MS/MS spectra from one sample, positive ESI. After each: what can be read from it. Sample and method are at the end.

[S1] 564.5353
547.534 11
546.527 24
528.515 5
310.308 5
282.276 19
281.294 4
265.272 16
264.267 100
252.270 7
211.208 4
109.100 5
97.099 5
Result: The ion is C36H70NO3+. This scan alone may not settle the call. Retention time: 9.3 min.

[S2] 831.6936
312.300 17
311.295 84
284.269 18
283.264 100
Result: Best ion formula, uncertain: C48H95O10+. Another ion of the same compound would help confirm this. (p = 0.77). Retention time: 9.5 min.
Fragment ions: 283.264 C18H35O2+; 311.295 C20H39O2+

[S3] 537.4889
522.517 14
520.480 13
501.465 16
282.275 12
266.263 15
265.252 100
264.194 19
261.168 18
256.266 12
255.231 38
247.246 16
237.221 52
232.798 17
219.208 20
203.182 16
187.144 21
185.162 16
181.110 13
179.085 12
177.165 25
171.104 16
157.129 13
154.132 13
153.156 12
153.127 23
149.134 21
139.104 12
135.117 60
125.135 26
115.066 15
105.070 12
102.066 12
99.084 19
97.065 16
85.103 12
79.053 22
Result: Best ion formula, uncertain: C34H65O4+. Retention time: 9.5 min.

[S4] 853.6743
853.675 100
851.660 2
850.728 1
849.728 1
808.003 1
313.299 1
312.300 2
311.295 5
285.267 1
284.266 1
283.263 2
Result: The ion is C48H94NaO10+. Another ion of the same compound would help confirm this. Retention time: 9.4 min.

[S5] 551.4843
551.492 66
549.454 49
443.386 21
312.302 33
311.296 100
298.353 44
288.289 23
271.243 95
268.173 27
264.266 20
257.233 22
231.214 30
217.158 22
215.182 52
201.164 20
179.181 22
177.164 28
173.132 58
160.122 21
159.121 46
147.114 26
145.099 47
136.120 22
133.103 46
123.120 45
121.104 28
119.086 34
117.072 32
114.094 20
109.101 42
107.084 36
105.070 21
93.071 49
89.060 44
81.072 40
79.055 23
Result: Best ion formula, uncertain: C38H63O2+. This scan alone may not settle the call. Retention time: 9.3 min.

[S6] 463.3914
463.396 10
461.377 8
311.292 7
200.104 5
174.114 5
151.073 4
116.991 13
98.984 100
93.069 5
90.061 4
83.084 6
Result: Best ion formula, uncertain: C26H56O4P+. (p = 0.51). Retention time: 9.3 min.
Fragment ions: 98.984 H4O4P+; 463.396 C26H56O4P+ (precursor)

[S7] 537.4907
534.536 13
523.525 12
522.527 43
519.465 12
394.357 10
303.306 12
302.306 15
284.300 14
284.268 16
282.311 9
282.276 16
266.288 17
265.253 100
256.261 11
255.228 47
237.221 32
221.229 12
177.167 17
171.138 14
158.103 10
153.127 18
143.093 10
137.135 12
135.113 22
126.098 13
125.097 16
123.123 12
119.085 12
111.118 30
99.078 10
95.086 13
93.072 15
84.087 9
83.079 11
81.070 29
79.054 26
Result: Fragments with one fitting formula: 171.138 C10H19O2+, 143.093 C5H11N4O+, 135.113 C5H15N2O2+, 119.085 C9H11+, 95.086 C7H11+, 81.070 C6H9+, 79.054 C6H7+. No formula scored well. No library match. Retention time: 9.5 min.

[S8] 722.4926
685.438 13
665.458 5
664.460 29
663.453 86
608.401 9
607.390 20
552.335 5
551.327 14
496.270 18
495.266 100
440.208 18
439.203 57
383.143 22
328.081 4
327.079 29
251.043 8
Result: Best ion formula, uncertain: C44H69NO5P+. (p = 0.58). Retention time: 9.5 min.
Fragment ions: 327.079 C18H16O4P+; 439.203 C26H32O4P+; 495.266 C30H40O4P+; 551.327 C34H48O4P+ (C10H21NO lost); 607.390 C38H56O4P+ (C6H13NO lost); 663.453 C42H64O4P+ (C2H5NO lost); 664.460 C42H65O4P+•

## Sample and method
Organism or sample type: Homo sapiens
Instrument: maXis
Study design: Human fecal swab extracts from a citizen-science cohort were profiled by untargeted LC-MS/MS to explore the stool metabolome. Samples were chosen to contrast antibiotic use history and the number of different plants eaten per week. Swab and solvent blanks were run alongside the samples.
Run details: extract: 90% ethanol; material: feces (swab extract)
Study: AMG 500 09202016
